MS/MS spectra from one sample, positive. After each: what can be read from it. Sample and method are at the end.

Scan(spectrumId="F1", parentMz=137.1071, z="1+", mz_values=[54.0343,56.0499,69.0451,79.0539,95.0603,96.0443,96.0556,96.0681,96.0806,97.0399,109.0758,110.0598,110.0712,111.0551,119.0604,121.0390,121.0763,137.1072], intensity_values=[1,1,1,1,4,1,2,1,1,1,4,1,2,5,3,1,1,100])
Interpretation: Losses from the precursor: C2H4 to 109.0758, C3H6 to 95.0603, C5H8 to 69.0451. Main product ions: 109.0758 C6H9N2+, 96.0806 C6H10N+, 95.0603 C5H7N2+, 56.0499 C3H6N+. Ion formula C8H13N2+; adduct and structure open. tR 408 s.

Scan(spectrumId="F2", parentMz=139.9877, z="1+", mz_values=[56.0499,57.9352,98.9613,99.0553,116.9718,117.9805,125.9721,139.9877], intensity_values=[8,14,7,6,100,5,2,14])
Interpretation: Reads as inorganic or metal-containing ion. A better scan would help confirm this. tR 407 s.

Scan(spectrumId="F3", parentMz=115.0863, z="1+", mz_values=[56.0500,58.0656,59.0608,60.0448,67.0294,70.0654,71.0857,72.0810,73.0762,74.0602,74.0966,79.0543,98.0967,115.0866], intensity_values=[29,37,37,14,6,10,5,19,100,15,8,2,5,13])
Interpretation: Losses from the precursor: C2H2O to 73.0762, HNCO to 72.0810. Assigned ions: 73.0762 C3H9N2+, 59.0608 C2H7N2+, 58.0656 C3H8N+, 56.0500 C3H6N+. Ion C5H11N2O+, likely [M+H]+ of C5H10N2O; structure open. tR 413 s.
Ranked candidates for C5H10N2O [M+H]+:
- N-(1-aminopropylidene)acetamide, CCC(N)=NC(C)=O, p=10%
- N-ethanimidoyl-N-methylacetamide, CC(=N)N(C)C(C)=O, p=5%
- not listed, p=85%

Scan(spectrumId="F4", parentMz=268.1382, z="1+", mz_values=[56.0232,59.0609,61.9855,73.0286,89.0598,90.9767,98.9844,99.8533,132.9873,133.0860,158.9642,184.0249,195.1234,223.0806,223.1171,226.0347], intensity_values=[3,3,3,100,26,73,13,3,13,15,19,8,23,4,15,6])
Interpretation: Losses from the precursor: CH3NO to 223.1171. Ion C10H22NO7+, likely [M+NH4]+ of C10H18O7; structure open. Class: Carboxylic acids and derivatives. A better scan would help confirm this. tR 416 s.
Ranked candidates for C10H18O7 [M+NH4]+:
- 2-[2-[2-(2-formyloxyethoxy)ethoxy]ethoxy]ethyl formate, O=COCCOCCOCCOCCOC=O, p=36%
- O=CC(=O)OCCOCCOCCOCCO (in silico), p=5%
- not listed, p=59%

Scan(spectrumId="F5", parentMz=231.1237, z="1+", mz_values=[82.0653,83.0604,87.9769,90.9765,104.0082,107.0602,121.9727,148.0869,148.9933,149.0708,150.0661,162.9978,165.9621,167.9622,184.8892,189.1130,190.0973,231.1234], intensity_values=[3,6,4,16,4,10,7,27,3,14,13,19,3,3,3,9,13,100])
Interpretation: Losses from the precursor: C2H2O to 189.1130. Ion formula C12H15N4O+; adduct and structure open. A better scan would help confirm this. tR 413 s.

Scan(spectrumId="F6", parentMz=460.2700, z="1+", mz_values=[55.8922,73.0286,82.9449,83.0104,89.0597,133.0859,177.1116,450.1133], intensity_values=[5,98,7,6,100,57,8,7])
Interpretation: Low-mass fragments fit 133.0859 C6H13O3+, 89.0597 C4H9O2+, 73.0286 C3H5O2+. Commonly read as 133.0859 (polyethylene glycol unit), 89.0597 (polyethylene glycol unit), though other structures fit. Ranked ion formulas (unconfirmed): C26H38NO6+, score 0.14. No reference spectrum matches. tR 414 s.

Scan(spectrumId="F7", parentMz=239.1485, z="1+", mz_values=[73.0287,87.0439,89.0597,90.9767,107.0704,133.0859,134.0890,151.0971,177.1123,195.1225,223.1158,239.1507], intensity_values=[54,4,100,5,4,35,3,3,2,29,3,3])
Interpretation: Fragments: 133.0859 C6H13O3+, 89.0597 C4H9O2+, 73.0287 C3H5O2+. Likely pentaethylene glycol, OCCOCCOCCOCCOCCO (C10H22O6, [M+H]+). Class: Organooxygen compounds. tR 412 s.
Ranked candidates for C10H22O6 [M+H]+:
- pentaethylene glycol, OCCOCCOCCOCCOCCO, p=88%
- not listed, p=12%

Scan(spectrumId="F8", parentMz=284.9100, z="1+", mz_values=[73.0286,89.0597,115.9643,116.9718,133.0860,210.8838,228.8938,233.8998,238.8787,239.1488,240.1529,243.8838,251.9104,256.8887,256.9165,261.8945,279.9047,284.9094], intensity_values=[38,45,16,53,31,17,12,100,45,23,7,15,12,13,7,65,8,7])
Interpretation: Reads as inorganic or metal-containing ion. tR 404 s.

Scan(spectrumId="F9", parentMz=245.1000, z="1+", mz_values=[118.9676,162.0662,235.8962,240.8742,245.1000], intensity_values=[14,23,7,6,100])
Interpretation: Best ion formula, uncertain: C9H18NaO6+. This ion alone may not settle the call. tR 406 s.

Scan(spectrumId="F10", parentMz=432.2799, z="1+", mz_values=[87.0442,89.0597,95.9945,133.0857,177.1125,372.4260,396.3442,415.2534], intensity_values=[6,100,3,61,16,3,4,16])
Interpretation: Losses from the precursor: NH3 to 415.2534. Assigned ions: 133.0857 C6H13O3+, 89.0597 C4H9O2+. Likely Nonaethylene glycol, OCCOCCOCCOCCOCCOCCOCCOCCOCCO (C18H38O10, [M+NH4]+). Class: Organooxygen compounds. tR 403 s.
Ranked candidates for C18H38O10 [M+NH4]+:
- Nonaethylene glycol, OCCOCCOCCOCCOCCOCCOCCOCCOCCO, p=88%
- not listed, p=12%

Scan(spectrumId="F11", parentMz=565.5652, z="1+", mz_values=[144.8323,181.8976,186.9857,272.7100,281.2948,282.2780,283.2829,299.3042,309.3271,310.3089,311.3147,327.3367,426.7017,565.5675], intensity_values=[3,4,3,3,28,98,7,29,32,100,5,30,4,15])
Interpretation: Likely N-[2-(hexadecanoylamino)ethyl]octadecanamide, CCCCCCCCCCCCCCCCCC(=O)NCCNC(=O)CCCCCCCCCCCCCCC or a close isomer (C36H72N2O2, [M+H]+). Class: Fatty Acyls. tR 405 s.
Ranked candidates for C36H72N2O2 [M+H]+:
- N-[2-(hexadecanoylamino)ethyl]octadecanamide, CCCCCCCCCCCCCCCCCC(=O)NCCNC(=O)CCCCCCCCCCCCCCC, p=73%
- not listed, p=27%

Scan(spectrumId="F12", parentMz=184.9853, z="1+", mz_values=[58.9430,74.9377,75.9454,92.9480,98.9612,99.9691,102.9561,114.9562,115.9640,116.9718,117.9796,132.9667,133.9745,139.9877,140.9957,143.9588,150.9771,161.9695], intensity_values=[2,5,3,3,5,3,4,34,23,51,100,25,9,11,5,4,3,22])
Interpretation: Reads as inorganic or metal-containing ion. tR 406 s.

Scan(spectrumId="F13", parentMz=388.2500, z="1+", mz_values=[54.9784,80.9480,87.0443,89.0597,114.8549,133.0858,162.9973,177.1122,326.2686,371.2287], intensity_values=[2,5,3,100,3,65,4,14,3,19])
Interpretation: Low-mass fragments fit 133.0858 C6H13O3+, 89.0597 C4H9O2+. Commonly read as 133.0858 (polyethylene glycol unit), 89.0597 (polyethylene glycol unit), though other structures fit. Ranked ion formulas (unconfirmed): C20H38NO4S+, score 0.47. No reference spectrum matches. tR 413 s.

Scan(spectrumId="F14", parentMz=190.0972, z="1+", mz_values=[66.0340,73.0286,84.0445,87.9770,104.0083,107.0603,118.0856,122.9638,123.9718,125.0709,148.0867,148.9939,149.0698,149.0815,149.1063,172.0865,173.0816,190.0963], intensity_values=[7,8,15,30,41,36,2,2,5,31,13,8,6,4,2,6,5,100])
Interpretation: Losses from the precursor: H2O to 172.0865, C2H2O to 148.0867. Fragments: 172.0865 C10H10N3+, 148.0867 C8H10N3+, 125.0709 C6H9N2O+, 107.0603 C6H7N2+, 84.0445 C4H6NO+, 66.0340 C4H4N+. Best ion formula, uncertain: C10H12N3O+. tR 417 s.
Ranked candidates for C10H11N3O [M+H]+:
- Cc1cc(C)n2c(=O)cc(C)nc2n1 (in silico), p=11%
- not listed, p=89%

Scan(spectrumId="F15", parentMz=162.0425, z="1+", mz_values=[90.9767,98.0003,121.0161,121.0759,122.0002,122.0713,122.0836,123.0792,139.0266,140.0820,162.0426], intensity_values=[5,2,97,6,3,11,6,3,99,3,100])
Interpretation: No confident formula. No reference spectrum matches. tR 411 s.

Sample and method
Source given for the study: environmental samples
Instrument: Q Exactive
Preparation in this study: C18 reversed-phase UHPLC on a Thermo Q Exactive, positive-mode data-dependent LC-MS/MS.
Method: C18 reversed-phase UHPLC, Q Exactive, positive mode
Title: EMP 500 Metabolomics
Tags: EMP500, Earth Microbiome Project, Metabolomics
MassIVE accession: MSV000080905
